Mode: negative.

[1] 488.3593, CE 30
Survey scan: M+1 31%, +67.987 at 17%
299.259  999 = C18H35O3-
59.013  425 = C2H3O2-
283.111  87
Interpretation: Tentatively the lipid CAR 18:0;O (C25H49NO5, [M+HCOO]-). Estimated probability 0.68. Eluted at 6.1 min.

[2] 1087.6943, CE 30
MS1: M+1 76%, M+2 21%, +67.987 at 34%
281.249  999 = C18H33O2-
506.325  256 = C29H46O7-•
Interpretation: Tentative composition C61H99O16-. Estimated probability 0.53. Eluted at 6.1 min.

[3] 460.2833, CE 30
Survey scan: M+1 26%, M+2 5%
460.282  999 = C23H43NO6P- (precursor)
196.038  545 = C5H11NO5P-
78.959  534 = O3P-
140.012  458 = C2H7NO4P-
263.238  73 = C18H31O-
155.144  65 = C10H19O-
399.229  63 = C21H36O5P- loss of C2H7NO
227.764  47
395.737  44
Interpretation: Tentatively the lipid LPE O-18:3 (C23H44NO6P, [M-H]-). Estimated probability 0.60. Eluted at 6.1 min.

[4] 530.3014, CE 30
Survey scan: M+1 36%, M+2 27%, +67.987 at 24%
255.233  999 = C16H31O2-
480.310  346
224.069  101
Interpretation: Likely the lipid LPC 16:0 (C24H50NO7P, [M+Cl]-). Estimated probability 0.84. Eluted at 6.1 min.

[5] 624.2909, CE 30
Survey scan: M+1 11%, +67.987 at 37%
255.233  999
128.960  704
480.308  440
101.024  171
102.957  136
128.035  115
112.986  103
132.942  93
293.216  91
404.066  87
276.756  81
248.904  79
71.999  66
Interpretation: No formula scored well. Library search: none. Eluted at 6.2 min.

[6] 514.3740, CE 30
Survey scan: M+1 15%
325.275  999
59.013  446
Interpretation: Tentative formulas, best first: C28H52NO7-, score 0.68. If C28H52NO7-: fragment formulas: 325.275 C20H37O3-, 59.013 C2H3O2-. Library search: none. Eluted at 6.2 min.

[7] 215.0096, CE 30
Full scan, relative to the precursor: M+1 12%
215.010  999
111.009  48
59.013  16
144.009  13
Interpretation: Tentative composition C10H3N2O4-. A better scan would help confirm this. Eluted at 6.2 min.

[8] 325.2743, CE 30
59.013  999 = C2H3O2-
183.012  519
325.273  485 = C20H37O3- (precursor)
139.001  76
51.071  70
Interpretation: Tentative composition C20H37O3-. Estimated probability 0.86. The spectrum may be mixed. Eluted at 6.2 min.

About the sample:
Mass spectrometer: Thermo Q Exactive Orbitrap
Study design: Heart lipidomics of wild type and CHCHD10 S55L heterozygous knock-in mice fed a control or high fat diet from in utero until 75 days. The study tests how high fat diet alters the heart lipid profile in mutant versus wild type mice.
Method: negative mode
Run type: pooled QC
This injection: chromatography: Reversed phase; Imtakt Cadenza CD-C18 (150 x 2.1mm, 3um); sample source: Heart; material: Heart
Project: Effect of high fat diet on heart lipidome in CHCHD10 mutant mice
